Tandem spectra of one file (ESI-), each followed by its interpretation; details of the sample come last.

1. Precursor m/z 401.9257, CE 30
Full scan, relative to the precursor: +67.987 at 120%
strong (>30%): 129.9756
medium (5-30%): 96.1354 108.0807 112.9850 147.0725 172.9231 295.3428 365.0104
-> Reads as salt cluster ion (C5H5NO13Na5-). Estimated probability 0.97. Retention time: 15.8 min.

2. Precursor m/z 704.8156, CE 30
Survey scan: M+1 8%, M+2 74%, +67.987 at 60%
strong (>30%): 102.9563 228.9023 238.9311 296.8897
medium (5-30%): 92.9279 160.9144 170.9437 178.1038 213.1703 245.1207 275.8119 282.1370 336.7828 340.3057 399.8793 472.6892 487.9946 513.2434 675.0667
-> Reads as salt cluster ion (C9H9O18Cl2Na10-). Estimated probability 0.92. Retention time: 15.8 min.

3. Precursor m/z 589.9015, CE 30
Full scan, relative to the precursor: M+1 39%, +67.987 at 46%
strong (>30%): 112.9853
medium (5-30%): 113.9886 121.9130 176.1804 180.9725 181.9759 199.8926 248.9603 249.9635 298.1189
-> Likely inorganic or metal-containing ion. Estimated probability 0.80. Retention time: 15.8 min.

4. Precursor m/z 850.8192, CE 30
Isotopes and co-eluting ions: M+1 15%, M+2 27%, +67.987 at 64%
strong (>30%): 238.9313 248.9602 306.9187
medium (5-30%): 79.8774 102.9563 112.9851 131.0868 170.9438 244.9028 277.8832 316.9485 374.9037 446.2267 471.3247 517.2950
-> Reads as salt cluster ion (C12H12O24ClNa12-). Estimated probability 0.87. Retention time: 15.8 min.

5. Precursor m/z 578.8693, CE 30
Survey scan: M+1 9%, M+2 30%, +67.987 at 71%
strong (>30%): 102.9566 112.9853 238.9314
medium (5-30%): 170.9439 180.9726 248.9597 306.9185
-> Likely inorganic or metal-containing ion. Estimated probability 0.80. Retention time: 15.8 min.

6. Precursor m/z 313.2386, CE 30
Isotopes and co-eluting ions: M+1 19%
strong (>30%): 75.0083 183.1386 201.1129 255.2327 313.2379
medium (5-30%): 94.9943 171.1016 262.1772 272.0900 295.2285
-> Probably FA 18:1;O2, C18H34O4, as [M-H]-. Estimated probability 0.75. Retention time: 15.8 min.
Peak formulas, by exact mass: 75.0083 = C2H3O3-; 171.1016 = C9H15O3-; 183.1386 = C11H19O2-; 201.1129 = C10H17O4-; 255.2327 = C16H31O2- (C2H2O2 lost); 295.2285 = C18H31O3- (H2O lost); 313.2379 = C18H33O4- precursor

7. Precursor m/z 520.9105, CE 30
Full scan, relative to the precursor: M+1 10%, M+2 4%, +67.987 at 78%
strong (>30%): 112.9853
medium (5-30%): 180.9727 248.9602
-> Likely inorganic or metal-containing ion. Estimated probability 0.80. Retention time: 15.8 min.

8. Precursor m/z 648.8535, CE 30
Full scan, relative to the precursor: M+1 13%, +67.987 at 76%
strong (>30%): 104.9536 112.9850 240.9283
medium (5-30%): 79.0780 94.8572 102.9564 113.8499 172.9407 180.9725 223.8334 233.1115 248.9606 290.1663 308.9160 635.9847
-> Likely inorganic or metal-containing ion. Estimated probability 0.80. Retention time: 15.8 min.

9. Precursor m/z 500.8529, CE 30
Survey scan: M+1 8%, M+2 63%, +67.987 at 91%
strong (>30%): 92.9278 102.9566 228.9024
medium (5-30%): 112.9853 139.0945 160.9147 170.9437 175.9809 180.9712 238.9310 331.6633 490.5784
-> Likely inorganic or metal-containing ion. Estimated probability 0.80. Retention time: 15.8 min.

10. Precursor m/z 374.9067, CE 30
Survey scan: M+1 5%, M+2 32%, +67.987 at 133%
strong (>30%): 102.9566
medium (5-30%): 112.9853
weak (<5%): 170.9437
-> Reads as salt cluster ion (C5H5O10ClNa5-). Estimated probability 0.97. Retention time: 15.8 min.

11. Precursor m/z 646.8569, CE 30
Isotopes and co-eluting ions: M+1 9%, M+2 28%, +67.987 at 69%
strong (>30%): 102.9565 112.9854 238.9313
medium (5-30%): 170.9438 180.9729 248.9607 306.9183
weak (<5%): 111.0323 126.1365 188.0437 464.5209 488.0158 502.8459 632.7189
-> Likely inorganic or metal-containing ion. Estimated probability 0.80. Retention time: 15.8 min.

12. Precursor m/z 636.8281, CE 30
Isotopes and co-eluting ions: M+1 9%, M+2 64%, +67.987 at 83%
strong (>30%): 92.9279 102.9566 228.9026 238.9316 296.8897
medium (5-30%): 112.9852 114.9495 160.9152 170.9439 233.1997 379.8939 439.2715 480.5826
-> Likely inorganic or metal-containing ion. Estimated probability 0.80. Retention time: 15.8 min.

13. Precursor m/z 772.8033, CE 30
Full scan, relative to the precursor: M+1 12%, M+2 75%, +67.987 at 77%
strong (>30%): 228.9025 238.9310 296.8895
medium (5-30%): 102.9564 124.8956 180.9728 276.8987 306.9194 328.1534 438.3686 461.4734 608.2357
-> Reads as salt cluster ion (C10H10O20Cl2Na11-). Estimated probability 0.85. Retention time: 15.8 min.

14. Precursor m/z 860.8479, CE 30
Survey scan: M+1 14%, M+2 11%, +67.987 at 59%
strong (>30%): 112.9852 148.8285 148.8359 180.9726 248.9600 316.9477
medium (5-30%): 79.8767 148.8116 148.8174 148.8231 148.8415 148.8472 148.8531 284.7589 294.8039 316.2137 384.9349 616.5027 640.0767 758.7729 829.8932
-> Reads as salt cluster ion (C13H13O26Na12-). Estimated probability 0.55. Retention time: 15.8 min.

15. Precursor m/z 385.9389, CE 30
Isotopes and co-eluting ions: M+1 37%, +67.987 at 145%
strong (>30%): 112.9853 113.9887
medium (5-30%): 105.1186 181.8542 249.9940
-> Likely inorganic or metal-containing ion. This scan alone may not settle the call. Estimated probability 0.78. Retention time: 15.8 min.

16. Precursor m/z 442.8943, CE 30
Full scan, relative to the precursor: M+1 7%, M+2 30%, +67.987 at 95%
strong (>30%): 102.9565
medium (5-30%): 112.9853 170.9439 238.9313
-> Likely inorganic or metal-containing ion. Estimated probability 0.80. Retention time: 15.8 min.

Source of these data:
Source: Helicoverpa armigera
Mass spectrometer: Thermo Fusion Tribrid Orbitrap
Run details: time: early response (0.5-6 h); medium: artificial diet; treatment: artificial diet (control); method: negative mode; material: whole larvae; chromatography: Reversed phase; ACQUITY UPLC HSS T3 (100 x 2.1mm,1.8um)
Dataset: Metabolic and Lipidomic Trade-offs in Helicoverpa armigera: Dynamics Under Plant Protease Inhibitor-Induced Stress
